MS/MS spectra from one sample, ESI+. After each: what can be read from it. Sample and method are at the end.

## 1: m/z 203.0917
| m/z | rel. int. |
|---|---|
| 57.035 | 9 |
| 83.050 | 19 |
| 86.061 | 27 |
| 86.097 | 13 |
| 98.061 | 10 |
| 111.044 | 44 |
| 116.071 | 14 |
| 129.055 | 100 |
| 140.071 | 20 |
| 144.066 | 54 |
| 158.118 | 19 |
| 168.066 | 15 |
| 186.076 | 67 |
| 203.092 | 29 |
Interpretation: By mass alone: 144.066 C6H10NO3+, 129.055 C6H9O3+, 111.044 C6H7O2+, 98.061 C5H8NO+, 86.061 C4H8NO+, 83.050 C5H7O+. Retention time: 1.7 min.

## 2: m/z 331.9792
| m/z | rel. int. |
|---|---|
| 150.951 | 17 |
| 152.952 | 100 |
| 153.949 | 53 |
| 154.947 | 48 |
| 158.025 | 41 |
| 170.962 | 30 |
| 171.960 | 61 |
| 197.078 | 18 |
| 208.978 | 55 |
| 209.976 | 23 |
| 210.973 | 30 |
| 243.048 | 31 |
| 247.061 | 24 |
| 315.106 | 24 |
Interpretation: Reads as inorganic or metal-containing ion. Retention time: 1.9 min.

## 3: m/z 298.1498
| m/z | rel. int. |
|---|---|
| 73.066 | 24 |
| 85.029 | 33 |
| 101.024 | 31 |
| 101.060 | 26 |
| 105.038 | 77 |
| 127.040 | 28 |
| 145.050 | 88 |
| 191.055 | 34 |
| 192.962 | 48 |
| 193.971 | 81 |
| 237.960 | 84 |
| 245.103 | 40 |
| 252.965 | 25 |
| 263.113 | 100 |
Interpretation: Ion formula C11H24NO8+; adduct and structure open. This scan alone may not settle the call. Much of the strong signal is not assigned to this ion. Retention time: 1.7 min.

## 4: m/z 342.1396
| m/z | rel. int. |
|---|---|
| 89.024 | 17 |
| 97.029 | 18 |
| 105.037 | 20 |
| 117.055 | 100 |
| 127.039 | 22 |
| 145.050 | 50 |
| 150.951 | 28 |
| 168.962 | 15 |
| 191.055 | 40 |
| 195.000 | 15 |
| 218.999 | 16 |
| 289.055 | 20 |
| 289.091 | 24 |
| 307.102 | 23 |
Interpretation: C12H24NO10+; most likely C12H20O10 as [M+NH4]+. No structure assigned. Retention time: 1.7 min.
Annotated peaks: 89.024 C3H5O3+ | 97.029 C5H5O2+ | 117.055 C5H9O3+ | 127.039 C6H7O3+ | 145.050 C6H9O4+ (C6H15NO6 lost) | 168.962 C2HO9+ (C10H23NO lost) | 191.055 C7H11O6+ (C5H13NO4 lost) | 289.091 C12H17O8+ (2 H2O + NH3 lost) | 307.102 C12H19O9+ (H2O + NH3 lost)

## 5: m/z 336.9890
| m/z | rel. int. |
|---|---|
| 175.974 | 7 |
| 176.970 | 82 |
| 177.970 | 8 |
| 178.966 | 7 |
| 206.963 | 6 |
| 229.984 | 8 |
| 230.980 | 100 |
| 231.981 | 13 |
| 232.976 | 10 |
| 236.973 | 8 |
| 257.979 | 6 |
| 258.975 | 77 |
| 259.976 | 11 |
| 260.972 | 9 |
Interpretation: Reads as inorganic or metal-containing ion. Retention time: 1.9 min.

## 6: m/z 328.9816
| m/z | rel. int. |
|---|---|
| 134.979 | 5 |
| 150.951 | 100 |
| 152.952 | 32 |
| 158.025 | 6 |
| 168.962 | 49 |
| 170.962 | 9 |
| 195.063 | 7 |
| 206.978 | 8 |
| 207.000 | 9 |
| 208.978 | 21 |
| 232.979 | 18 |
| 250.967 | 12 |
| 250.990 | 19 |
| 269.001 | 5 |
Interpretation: Reads as inorganic or metal-containing ion. Retention time: 1.8 min.

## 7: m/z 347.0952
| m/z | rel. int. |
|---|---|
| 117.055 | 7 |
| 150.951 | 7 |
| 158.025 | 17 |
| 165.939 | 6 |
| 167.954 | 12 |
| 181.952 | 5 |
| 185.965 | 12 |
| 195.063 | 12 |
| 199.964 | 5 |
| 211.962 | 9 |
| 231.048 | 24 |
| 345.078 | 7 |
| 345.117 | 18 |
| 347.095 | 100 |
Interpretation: C12H20NaO10+; most likely C12H20O10 as [M+Na]+. No structure assigned. This scan alone may not settle the call. Retention time: 1.8 min.
Annotated peaks: 117.055 C5H9O3+ | 195.063 C8H12NaO4+ (C4H8O6 lost) | 231.048 C7H12NaO7+ (C5H8O3 lost) | 347.095 C12H20NaO10+ precursor

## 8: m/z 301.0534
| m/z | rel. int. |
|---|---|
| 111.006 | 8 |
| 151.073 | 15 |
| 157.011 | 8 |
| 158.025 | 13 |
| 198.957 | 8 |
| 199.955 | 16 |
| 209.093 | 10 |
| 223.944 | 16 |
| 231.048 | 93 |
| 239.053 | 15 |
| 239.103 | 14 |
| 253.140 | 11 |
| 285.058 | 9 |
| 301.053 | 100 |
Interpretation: C10H14NaO9+; most likely C10H14O9 as [M+Na]+. No structure assigned. This ion alone may not settle the call. Retention time: 1.8 min.
Annotated peaks: 111.006 C3H4NaO3+ (C7H10O6 lost) | 151.073 C7H12NaO2+ (C3H2O7 lost) | 157.011 C4H6NaO5+ (C6H8O4 lost) | 231.048 C7H12NaO7+ (C3H2O2 lost) | 239.053 C9H12NaO6+ (CH2O3 lost) | 301.053 C10H14NaO9+ precursor

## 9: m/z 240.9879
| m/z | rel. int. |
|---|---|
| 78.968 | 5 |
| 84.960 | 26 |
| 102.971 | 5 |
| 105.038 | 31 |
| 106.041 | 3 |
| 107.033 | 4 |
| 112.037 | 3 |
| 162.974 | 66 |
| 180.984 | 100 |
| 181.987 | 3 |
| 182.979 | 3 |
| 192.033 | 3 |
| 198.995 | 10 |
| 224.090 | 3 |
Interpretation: Reads as inorganic or metal-containing ion. Retention time: 1.8 min.

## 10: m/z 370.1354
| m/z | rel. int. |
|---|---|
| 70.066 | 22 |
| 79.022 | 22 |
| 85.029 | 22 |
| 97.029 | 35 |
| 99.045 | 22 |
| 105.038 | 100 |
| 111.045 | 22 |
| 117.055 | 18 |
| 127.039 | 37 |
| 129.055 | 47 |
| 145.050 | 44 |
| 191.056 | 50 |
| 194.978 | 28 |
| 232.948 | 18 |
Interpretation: Ion formula C13H24NO11+; adduct and structure open. This scan alone may not settle the call. Retention time: 1.7 min.
Annotated peaks: 85.029 C4H5O2+ | 97.029 C5H5O2+ | 99.045 C5H7O2+ | 111.045 C6H7O2+ | 117.055 C5H9O3+ | 127.039 C6H7O3+ | 129.055 C6H9O3+ | 145.050 C6H9O4+ | 191.056 C7H11O6+ (C6H13NO5 lost) | 194.978 C4H3O9+ (C9H21NO2 lost)

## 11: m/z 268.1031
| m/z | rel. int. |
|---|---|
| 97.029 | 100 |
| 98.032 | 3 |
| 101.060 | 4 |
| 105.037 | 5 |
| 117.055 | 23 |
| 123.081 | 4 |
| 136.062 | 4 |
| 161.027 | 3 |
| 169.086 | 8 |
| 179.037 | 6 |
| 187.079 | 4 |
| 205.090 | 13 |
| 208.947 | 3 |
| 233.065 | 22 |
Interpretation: Tentative composition C9H18NO8+. This ion alone may not settle the call. Retention time: 1.8 min.
Annotated peaks: 97.029 C5H5O2+ (C4H13NO6 lost) | 117.055 C5H9O3+ (C4H9NO5 lost) | 233.065 C9H13O7+ (H2O + NH3 lost)

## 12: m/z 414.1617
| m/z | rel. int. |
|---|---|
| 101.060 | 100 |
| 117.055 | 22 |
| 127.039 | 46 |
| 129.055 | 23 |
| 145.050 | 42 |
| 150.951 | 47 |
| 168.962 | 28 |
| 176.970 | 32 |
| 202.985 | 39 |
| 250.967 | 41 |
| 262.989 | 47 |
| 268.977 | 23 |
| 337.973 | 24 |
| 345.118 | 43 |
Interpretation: Tentative composition C15H28NO12+. This scan alone may not settle the call. Retention time: 1.7 min.
Annotated peaks: 101.060 C5H9O2+ | 117.055 C5H9O3+ | 127.039 C6H7O3+ | 129.055 C6H9O3+ | 145.050 C6H9O4+ | 168.962 C2HO9+

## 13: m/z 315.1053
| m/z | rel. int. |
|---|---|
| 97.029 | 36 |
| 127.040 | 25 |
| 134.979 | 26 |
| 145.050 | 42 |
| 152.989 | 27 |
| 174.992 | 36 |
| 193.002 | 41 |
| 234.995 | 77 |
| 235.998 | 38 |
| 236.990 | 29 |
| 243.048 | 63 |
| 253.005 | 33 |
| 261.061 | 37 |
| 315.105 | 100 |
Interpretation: By mass alone: 127.040 C6H7O3+, 97.029 C5H5O2+. Retention time: 1.8 min.

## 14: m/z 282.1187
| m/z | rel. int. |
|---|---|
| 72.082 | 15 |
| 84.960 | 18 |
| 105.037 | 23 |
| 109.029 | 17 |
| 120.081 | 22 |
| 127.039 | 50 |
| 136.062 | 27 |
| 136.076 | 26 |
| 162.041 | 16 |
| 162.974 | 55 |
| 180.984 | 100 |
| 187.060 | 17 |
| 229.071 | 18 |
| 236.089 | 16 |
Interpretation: Neutral losses: C6H10O4 to 136.062. By mass alone: 72.082 C4H10N+. Retention time: 1.8 min.

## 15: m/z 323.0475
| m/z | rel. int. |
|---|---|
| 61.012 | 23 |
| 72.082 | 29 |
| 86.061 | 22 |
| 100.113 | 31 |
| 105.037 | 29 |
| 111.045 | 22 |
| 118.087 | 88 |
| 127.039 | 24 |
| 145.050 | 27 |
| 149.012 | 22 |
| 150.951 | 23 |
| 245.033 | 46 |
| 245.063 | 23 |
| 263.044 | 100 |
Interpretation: By mass alone: 127.039 C6H7O3+, 118.087 C5H12NO2+, 111.045 C6H7O2+, 100.113 C6H14N+, 86.061 C4H8NO+, 72.082 C4H10N+. Retention time: 1.8 min.

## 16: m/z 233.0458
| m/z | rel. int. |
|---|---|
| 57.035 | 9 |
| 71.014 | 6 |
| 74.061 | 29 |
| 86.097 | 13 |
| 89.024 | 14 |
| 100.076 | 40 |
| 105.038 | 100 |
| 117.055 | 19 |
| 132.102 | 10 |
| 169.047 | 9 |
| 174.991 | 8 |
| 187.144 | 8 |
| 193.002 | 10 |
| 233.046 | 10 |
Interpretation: By mass alone: 100.076 C5H10NO+, 74.061 C3H8NO+, 71.014 C3H3O2+. Retention time: 1.8 min.

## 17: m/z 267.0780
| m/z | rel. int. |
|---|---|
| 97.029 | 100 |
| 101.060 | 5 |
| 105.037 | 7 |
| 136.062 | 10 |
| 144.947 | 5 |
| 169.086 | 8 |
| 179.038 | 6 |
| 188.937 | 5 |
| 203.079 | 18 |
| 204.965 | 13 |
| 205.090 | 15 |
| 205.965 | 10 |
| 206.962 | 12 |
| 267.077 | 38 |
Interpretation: By mass alone: 97.029 C5H5O2+. Formula candidates: C13H16O4P+ 0.16. Retention time: 1.7 min.

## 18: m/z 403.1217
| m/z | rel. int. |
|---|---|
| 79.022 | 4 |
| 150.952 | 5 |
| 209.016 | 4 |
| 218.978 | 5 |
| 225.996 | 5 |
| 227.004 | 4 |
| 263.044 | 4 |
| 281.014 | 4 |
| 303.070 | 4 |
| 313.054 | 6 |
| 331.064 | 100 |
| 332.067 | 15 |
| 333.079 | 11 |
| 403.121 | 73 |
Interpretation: Reads as iron adduct ion (FeC15H29N3O4S+). This scan alone may not settle the call. Retention time: 1.9 min.

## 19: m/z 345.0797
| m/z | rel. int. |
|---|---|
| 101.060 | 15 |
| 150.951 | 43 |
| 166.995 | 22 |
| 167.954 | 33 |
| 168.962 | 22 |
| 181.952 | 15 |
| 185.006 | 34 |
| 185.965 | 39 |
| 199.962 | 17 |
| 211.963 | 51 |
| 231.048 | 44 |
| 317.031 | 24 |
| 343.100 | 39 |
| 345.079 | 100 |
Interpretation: Reads as calcium adduct ion (CaC12H21N2O5S+). Retention time: 1.8 min.

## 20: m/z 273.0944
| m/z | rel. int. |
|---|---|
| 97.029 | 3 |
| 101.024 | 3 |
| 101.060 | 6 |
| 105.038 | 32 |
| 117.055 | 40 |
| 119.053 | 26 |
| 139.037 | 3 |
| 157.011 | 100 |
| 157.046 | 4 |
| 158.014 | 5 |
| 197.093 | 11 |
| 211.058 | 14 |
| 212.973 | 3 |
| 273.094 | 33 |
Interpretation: By mass alone: 117.055 C5H9O3+, 101.060 C5H9O2+. Retention time: 1.8 min.

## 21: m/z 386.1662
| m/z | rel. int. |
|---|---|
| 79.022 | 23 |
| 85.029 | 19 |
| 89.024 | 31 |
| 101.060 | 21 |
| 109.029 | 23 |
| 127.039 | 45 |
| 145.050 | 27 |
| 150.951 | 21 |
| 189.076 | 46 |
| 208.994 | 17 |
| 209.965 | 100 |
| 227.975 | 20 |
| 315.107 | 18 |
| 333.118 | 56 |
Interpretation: Tentative composition C14H28NO11+. Retention time: 1.8 min.
Annotated peaks: 85.029 C4H5O2+ | 89.024 C3H5O3+ | 101.060 C5H9O2+ | 109.029 C6H5O2+ | 127.039 C6H7O3+ | 145.050 C6H9O4+ | 189.076 C8H13O5+ (C6H15NO6 lost) | 208.994 C5H5O9+ (C9H23NO2 lost) | 209.965 C4H2O10+• | 315.107 C14H19O8+ (H9NO3 lost) | 333.118 C14H21O9+ (2 H2O + NH3 lost)
Ranked candidates: beta-Glcp-(1->4)-GlcpOCH2CH2NH2, NCCOC1OC(CO)C(OC2OC(CO)C(O)C(O)C2O)C(O)C1O as [M+H]+ (0.04) | CC(=O)OCC1OC(OC2C(O)C(C)OC(O)C2O)C(O)C(O)C1O as [M+NH4]+ (0.04) | CC(=O)OCC1OC(OC2C(C)OC(O)C(O)C2O)C(O)C(O)C1O as [M+NH4]+ (0.03) | something else (0.89)

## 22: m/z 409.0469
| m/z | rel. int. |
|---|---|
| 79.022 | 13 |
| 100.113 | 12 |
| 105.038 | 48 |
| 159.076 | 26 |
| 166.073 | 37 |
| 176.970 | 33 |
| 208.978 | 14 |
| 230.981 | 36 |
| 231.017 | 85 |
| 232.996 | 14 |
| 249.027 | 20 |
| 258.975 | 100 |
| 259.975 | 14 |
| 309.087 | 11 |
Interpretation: By mass alone: 159.076 C6H11N2O3+, 100.113 C6H14N+. Retention time: 1.7 min.

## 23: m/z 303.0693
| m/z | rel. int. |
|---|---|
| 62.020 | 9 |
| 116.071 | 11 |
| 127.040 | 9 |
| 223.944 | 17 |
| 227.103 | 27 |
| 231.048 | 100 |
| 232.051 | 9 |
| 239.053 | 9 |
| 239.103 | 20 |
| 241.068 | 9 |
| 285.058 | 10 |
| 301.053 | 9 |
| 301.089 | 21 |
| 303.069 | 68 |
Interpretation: C10H16NaO9+; most likely C10H16O9 as [M+Na]+. No structure assigned. This scan alone may not settle the call. Retention time: 1.9 min.
Annotated peaks: 127.040 C6H7O3+ (C4H9NaO6 lost) | 231.048 C7H12NaO7+ (C3H4O2 lost) | 239.053 C9H12NaO6+ (CH2O2 + H2O lost) | 285.058 C10H14NaO8+ (H2O lost) | 303.069 C10H16NaO9+ precursor

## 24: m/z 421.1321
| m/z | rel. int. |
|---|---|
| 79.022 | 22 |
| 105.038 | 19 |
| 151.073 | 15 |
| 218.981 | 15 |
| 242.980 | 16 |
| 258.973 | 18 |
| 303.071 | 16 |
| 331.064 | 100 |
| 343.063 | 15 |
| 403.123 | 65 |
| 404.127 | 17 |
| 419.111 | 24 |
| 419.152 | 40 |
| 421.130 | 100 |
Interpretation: Reads as metal adduct ion. Retention time: 1.8 min.

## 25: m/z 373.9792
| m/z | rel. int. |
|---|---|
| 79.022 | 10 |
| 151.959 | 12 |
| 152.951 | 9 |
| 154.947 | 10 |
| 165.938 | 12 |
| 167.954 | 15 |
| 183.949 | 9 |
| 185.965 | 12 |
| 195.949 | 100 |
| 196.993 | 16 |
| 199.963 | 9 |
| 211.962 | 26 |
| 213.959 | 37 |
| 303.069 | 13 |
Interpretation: Reads as inorganic or metal-containing ion. Retention time: 1.8 min.

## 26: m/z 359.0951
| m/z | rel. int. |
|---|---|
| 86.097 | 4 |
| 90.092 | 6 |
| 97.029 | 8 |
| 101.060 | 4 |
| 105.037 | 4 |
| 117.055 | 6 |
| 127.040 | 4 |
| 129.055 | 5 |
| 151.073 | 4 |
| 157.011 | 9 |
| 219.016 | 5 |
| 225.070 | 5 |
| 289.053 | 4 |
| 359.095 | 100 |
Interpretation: By mass alone: 129.055 C6H9O3+, 127.040 C6H7O3+, 117.055 C5H9O3+, 101.060 C5H9O2+, 97.029 C5H5O2+, 90.092 C4H12NO+, 86.097 C5H12N+. Possible markers: 86.097 (leucine or isoleucine immonium). Retention time: 1.8 min.

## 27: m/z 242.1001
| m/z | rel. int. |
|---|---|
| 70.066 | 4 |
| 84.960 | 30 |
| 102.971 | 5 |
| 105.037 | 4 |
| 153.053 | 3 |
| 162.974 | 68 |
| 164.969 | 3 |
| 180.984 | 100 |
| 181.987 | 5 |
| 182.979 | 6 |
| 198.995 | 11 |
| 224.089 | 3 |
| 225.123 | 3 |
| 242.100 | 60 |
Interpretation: Ion formula C9H17NNaO5+; adduct and structure open. This ion alone may not settle the call. Much of the strong signal is not assigned to this ion. Retention time: 1.8 min.

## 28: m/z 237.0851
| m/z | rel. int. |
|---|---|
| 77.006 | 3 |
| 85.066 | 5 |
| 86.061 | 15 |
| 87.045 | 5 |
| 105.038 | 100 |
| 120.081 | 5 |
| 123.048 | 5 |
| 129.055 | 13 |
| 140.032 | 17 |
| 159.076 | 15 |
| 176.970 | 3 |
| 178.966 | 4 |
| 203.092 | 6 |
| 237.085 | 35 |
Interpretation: Ion formula C9H14N2NaO4+; adduct and structure open. This ion alone may not settle the call. Much of the strong signal is not assigned to this ion. Retention time: 1.7 min.

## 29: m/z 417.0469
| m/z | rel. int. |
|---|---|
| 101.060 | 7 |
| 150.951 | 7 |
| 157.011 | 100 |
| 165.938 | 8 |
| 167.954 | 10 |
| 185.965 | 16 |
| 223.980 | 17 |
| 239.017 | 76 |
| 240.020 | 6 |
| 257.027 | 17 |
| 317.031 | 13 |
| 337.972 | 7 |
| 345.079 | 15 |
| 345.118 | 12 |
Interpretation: By mass alone: 101.060 C5H9O2+. Retention time: 1.8 min.

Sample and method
Sample origin: Fusarium fujikuroi
Instrument: Q Exactive
Treatment: conditioned medium of R. solanacearum GMI1000 (ralsolamycin producer)
Medium: low-nitrogen ICI medium (6 mM NH4NO3)
Material: culture extract
Study: Fusarium
MassIVE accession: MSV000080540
